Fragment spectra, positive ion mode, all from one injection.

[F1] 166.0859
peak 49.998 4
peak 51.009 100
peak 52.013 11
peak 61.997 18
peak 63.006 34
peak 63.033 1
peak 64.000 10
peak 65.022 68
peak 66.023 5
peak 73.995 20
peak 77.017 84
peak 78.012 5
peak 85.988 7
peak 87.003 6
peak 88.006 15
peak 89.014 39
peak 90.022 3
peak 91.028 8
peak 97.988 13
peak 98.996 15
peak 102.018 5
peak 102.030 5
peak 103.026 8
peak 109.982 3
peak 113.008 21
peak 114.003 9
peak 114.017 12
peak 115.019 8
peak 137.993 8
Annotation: C9H12NO2+; most likely C9H11NO2 as [M+H]+. No structure assigned. Much of the strong signal is not assigned to this ion. Retention time: 1.6 min.

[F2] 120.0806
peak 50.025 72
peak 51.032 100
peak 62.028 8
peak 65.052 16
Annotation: Tentative composition C8H10N+. Much of the strong signal is not assigned to this ion. Retention time: 1.6 min.

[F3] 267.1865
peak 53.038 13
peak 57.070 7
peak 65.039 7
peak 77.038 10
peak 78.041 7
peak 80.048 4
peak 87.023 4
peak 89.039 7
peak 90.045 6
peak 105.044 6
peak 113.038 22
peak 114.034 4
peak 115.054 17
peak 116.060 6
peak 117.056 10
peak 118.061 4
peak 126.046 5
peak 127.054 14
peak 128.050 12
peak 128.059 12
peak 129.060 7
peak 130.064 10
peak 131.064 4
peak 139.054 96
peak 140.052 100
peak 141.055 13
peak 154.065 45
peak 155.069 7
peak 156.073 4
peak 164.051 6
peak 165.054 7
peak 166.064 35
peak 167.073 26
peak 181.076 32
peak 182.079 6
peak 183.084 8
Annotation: Reads as calcium adduct ion (CaC14H29NO+). Retention time: 1.7 min.

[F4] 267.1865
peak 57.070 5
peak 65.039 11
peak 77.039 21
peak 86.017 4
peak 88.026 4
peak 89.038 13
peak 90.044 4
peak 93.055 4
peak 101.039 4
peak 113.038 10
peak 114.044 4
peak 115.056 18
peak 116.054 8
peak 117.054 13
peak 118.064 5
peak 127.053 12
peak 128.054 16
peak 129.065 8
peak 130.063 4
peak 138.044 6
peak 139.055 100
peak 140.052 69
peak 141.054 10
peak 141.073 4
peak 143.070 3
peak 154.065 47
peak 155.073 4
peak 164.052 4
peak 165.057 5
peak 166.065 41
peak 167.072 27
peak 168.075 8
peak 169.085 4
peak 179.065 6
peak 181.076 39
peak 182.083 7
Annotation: Reads as calcium adduct ion (CaC14H29NO+). Retention time: 1.7 min.

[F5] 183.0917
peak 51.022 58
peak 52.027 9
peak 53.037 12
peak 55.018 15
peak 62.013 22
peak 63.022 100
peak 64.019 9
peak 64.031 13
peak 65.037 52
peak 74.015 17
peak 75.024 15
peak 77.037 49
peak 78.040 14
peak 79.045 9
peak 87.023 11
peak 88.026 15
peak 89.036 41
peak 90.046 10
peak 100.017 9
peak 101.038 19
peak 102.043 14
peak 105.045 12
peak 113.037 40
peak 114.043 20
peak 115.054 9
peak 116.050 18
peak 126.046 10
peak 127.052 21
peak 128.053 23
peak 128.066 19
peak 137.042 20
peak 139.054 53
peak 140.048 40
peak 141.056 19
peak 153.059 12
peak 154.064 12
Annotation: C12H11N2+; most likely C12H10N2 as [M+H]+. No structure assigned. This scan alone may not settle the call. Retention time: 1.7 min.
Peak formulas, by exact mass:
154.064: C11H8N+ (CH3N lost)
140.048: C10H6N+ (C2H5N lost)
139.054: C11H7+ (CH4N2 lost)
116.050: C8H6N+ (C4H5N lost)
115.054: C9H7+ (C3H4N2 lost)
113.037: C9H5+ (C3H6N2 lost)
105.045: C6H5N2+ (C6H6 lost)
101.038: C8H5+ (C4H6N2 lost)
77.037: C6H5+ (C6H6N2 lost)
65.037: C5H5+ (C7H6N2 lost)
64.019: C4H2N+ (C8H9N lost)
63.022: C5H3+ (C7H8N2 lost)
53.037: C4H5+ (C8H6N2 lost)
51.022: C4H3+ (C8H8N2 lost)
Candidates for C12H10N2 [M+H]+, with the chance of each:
5,10-dihydrophenazine, c1ccc2c(c1)Nc1ccccc1N2: 0.07
9H-carbazol-3-amine, Nc1ccc2[nH]c3ccccc3c2c1: 0.05
not listed: 0.88

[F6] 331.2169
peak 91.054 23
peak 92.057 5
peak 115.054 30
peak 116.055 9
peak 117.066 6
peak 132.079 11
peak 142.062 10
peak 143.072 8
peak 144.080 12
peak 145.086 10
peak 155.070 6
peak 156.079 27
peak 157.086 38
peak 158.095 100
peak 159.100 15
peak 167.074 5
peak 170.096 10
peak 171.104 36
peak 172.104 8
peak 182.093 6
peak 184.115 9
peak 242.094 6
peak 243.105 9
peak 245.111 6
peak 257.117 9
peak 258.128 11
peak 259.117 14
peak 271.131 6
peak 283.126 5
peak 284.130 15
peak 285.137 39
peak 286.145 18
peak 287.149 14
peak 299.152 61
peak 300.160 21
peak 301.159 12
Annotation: [M]+ of C23H27N2; best candidate, uncertain: CN1C(=CC2=[N+](C)c3ccccc3C2(C)C)C(C)(C)c2ccccc21. Retention time: 1.7 min.

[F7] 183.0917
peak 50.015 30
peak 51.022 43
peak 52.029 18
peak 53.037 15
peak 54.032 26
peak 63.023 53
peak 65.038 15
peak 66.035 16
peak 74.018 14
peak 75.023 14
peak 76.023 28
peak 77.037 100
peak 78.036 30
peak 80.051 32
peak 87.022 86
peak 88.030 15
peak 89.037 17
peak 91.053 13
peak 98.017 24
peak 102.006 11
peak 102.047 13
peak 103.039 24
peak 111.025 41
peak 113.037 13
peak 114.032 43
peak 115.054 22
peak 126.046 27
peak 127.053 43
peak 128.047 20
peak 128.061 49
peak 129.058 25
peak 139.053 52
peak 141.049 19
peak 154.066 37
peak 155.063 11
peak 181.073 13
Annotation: C12H11N2+; most likely C12H10N2 as [M+H]+. No structure assigned. This scan alone may not settle the call. Retention time: 1.7 min.
Peak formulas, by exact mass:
154.066: C11H8N+ (CH3N lost)
139.053: C11H7+ (CH4N2 lost)
127.053: C10H7+ (C2H4N2 lost)
115.054: C9H7+ (C3H4N2 lost)
113.037: C9H5+ (C3H6N2 lost)
91.053: C7H7+ (C5H4N2 lost)
80.051: C5H6N+ (C7H5N lost)
77.037: C6H5+ (C6H6N2 lost)
66.035: C4H4N+ (C8H7N lost)
65.038: C5H5+ (C7H6N2 lost)
63.023: C5H3+ (C7H8N2 lost)
54.032: C3H4N+ (C9H7N lost)
53.037: C4H5+ (C8H6N2 lost)
51.022: C4H3+ (C8H8N2 lost)
Candidates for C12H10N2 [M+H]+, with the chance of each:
5,10-dihydrophenazine, c1ccc2c(c1)Nc1ccccc1N2: 0.20
not listed: 0.80

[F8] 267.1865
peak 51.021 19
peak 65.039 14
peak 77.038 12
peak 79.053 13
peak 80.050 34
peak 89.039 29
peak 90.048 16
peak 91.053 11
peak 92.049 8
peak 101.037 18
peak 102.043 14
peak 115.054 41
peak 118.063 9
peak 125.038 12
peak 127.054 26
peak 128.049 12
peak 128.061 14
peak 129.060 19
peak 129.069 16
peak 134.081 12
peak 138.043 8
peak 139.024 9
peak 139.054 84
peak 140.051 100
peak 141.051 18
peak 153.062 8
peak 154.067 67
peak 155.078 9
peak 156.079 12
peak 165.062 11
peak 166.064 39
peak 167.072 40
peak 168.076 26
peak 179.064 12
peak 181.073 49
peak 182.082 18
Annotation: Reads as calcium adduct ion (CaC14H29NO+). Retention time: 1.7 min.

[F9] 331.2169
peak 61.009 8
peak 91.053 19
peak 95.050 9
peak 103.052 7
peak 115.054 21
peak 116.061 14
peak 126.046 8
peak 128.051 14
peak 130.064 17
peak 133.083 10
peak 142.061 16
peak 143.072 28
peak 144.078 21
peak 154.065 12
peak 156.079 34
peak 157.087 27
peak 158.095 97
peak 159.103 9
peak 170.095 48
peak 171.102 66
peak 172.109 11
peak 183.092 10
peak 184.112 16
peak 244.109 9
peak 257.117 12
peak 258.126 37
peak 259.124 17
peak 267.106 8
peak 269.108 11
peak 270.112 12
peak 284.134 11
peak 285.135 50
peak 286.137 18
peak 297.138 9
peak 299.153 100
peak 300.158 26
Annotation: Tentative composition C23H27N2+. Retention time: 1.7 min.
Peak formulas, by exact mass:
259.124: C18H15N2+ (C5H12 lost)
258.126: C19H16N+ (C4H11N lost)
184.112: C13H14N+ (C10H13N lost)
183.092: C12H11N2+ (C11H16 lost)
170.095: C12H12N+ (C11H15N lost)
158.095: C11H12N+ (C12H15N lost)
156.079: C11H10N+ (C12H17N lost)
154.065: C11H8N+ (C12H19N lost)
130.064: C9H8N+
115.054: C9H7+
91.053: C7H7+

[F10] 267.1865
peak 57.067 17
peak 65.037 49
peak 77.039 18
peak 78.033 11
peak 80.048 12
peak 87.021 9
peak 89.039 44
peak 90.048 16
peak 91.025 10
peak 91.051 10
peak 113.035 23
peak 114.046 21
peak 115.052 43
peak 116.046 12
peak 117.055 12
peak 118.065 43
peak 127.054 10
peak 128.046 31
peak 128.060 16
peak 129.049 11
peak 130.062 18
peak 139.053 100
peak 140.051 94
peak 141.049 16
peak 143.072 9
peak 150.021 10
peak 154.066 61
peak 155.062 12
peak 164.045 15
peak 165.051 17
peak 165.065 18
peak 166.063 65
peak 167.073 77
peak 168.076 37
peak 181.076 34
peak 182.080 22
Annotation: Reads as calcium adduct ion (CaC14H29NO+). Retention time: 1.7 min.

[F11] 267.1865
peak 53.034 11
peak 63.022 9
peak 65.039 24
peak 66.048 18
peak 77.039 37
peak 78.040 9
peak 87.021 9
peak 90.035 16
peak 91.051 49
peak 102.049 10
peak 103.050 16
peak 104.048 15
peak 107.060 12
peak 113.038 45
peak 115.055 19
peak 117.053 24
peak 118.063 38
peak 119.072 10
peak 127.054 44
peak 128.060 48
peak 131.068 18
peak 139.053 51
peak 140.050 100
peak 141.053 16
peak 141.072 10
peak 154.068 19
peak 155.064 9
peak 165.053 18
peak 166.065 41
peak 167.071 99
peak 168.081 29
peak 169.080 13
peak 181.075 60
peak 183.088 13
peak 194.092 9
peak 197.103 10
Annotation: Reads as calcium adduct ion (CaC14H29NO+). Retention time: 1.8 min.

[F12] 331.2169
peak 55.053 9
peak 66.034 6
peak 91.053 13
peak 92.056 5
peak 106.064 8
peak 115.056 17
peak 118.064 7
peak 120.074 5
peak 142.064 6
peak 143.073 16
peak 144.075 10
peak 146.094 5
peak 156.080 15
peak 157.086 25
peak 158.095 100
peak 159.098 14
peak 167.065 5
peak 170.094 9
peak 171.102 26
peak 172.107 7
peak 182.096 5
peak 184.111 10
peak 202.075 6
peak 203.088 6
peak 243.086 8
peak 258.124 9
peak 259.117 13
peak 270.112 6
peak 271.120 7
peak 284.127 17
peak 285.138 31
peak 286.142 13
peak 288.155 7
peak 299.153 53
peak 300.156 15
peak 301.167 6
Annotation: Tentative composition C23H27N2+. This scan alone may not settle the call. Much of the strong signal is not assigned to this ion. Retention time: 1.8 min.

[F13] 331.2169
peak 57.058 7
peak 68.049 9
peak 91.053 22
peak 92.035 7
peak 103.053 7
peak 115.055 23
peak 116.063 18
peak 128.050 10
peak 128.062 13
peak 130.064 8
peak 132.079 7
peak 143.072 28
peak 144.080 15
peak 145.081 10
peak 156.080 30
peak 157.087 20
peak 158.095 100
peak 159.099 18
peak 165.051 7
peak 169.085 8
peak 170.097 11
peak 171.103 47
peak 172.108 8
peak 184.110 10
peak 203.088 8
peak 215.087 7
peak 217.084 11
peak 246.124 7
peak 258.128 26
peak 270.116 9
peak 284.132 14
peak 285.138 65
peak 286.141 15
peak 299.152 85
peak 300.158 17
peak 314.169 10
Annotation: [M]+ of C23H27N2; best candidate, uncertain: CN1C(=CC2=[N+](C)c3ccccc3C2(C)C)C(C)(C)c2ccccc21. Retention time: 1.8 min.
Peak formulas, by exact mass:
258.128: C19H16N+ (C4H11N lost)
215.087: C17H11+ (C6H16N2 lost)
184.110: C13H14N+ (C10H13N lost)
170.097: C12H12N+ (C11H15N lost)
158.095: C11H12N+ (C12H15N lost)
156.080: C11H10N+ (C12H17N lost)
144.080: C10H10N+ (C13H17N lost)
132.079: C9H10N+ (C14H17N lost)
130.064: C9H8N+
128.050: C9H6N+
115.055: C9H7+
103.053: C8H7+
91.053: C7H7+
68.049: C4H6N+
Candidates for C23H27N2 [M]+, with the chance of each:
CN1C(=CC2=[N+](C)c3ccccc3C2(C)C)C(C)(C)c2ccccc21: 0.58
not listed: 0.42

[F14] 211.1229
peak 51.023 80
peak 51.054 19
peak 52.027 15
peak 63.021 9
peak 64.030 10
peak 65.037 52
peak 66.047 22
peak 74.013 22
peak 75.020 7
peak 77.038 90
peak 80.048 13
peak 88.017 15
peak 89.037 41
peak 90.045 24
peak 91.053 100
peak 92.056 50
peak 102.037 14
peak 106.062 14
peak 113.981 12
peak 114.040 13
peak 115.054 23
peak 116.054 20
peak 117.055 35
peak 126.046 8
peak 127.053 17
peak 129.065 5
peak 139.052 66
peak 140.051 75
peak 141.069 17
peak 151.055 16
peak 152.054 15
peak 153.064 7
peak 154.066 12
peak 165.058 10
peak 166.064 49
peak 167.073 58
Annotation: C14H15N2+; most likely C14H14N2 as [M+H]+. No structure assigned. Retention time: 1.8 min.
Peak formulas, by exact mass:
166.064: C12H8N+ (C2H7N lost)
154.066: C11H8N+ (C3H7N lost)
141.069: C11H9+ (C3H6N2 lost)
139.052: C11H7+ (C3H8N2 lost)
127.053: C10H7+ (C4H8N2 lost)
115.054: C9H7+ (C5H8N2 lost)
91.053: C7H7+ (C7H8N2 lost)
89.037: C7H5+ (C7H10N2 lost)
80.048: C5H6N+ (C9H9N lost)
77.038: C6H5+ (C8H10N2 lost)
65.037: C5H5+ (C9H10N2 lost)
63.021: C5H3+ (C9H12N2 lost)
51.023: C4H3+ (C10H12N2 lost)
Candidates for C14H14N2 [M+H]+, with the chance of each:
N,N-diphenylaziridin-1-amine, c1ccc(N(c2ccccc2)N2CC2)cc1: 0.07
2-ethenyl-1,1-diphenylhydrazine, C=CNN(c1ccccc1)c1ccccc1: 0.05
not listed: 0.88

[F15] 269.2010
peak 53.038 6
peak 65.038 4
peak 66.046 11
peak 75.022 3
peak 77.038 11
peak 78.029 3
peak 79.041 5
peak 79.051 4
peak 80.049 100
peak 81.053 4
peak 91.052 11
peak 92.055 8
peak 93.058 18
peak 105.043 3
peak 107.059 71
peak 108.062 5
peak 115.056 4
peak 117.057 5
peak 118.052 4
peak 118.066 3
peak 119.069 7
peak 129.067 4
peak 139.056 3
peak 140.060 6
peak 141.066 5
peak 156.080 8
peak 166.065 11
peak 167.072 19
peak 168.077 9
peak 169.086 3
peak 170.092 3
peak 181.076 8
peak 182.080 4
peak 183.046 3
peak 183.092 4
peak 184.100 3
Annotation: [M+H]+ of C18H24N2, probably 6PPD, CC(C)CC(C)Nc1ccc(Nc2ccccc2)cc1. Likely class: Organonitrogen compounds. Retention time: 1.8 min.
Peak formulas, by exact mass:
183.092: C12H11N2+ (C6H14 lost)
156.080: C11H10N+ (C7H15N lost)
107.059: C6H7N2+ (C12H18 lost)
91.052: C7H7+ (C11H18N2 lost)
80.049: C5H6N+ (C13H19N lost)
77.038: C6H5+ phenyl
53.038: C4H5+
Candidates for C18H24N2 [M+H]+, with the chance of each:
6PPD, CC(C)CC(C)Nc1ccc(Nc2ccccc2)cc1: 0.87
4-N-hexan-2-yl-1-N-phenylbenzene-1,4-diamine, CCCCC(C)Nc1ccc(Nc2ccccc2)cc1: 0.04
not listed: 0.09

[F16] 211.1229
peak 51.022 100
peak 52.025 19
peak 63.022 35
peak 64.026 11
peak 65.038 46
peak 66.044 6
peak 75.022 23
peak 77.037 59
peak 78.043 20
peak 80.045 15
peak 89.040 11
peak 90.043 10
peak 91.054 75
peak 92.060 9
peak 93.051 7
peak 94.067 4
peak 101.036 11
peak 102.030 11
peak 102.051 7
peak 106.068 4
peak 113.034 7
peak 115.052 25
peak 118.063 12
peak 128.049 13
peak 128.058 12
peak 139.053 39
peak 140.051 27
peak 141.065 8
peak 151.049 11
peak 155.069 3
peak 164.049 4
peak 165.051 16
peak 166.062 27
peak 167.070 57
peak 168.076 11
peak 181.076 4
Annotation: C14H15N2+; most likely C14H14N2 as [M+H]+. No structure assigned. Retention time: 1.8 min.
Peak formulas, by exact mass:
181.076: C12H9N2+ (C2H6 lost)
139.053: C11H7+ (C3H8N2 lost)
128.049: C9H6N+ (C5H9N lost)
91.054: C7H7+ (C7H8N2 lost)
77.037: C6H5+ (C8H10N2 lost)
65.038: C5H5+ (C9H10N2 lost)
63.022: C5H3+ (C9H12N2 lost)
51.022: C4H3+ (C10H12N2 lost)
Candidates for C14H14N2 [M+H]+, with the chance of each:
N,N-diphenylaziridin-1-amine, c1ccc(N(c2ccccc2)N2CC2)cc1: 0.07
2-ethenyl-1,1-diphenylhydrazine, C=CNN(c1ccccc1)c1ccccc1: 0.05
not listed: 0.88

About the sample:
Organism: Antarctic bacteria
Mass spectrometer: Agilent QTOF
Study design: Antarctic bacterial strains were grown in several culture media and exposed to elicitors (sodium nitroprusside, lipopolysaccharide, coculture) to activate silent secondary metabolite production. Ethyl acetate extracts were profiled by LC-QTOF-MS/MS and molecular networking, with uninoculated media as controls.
Run details: medium: M2
Data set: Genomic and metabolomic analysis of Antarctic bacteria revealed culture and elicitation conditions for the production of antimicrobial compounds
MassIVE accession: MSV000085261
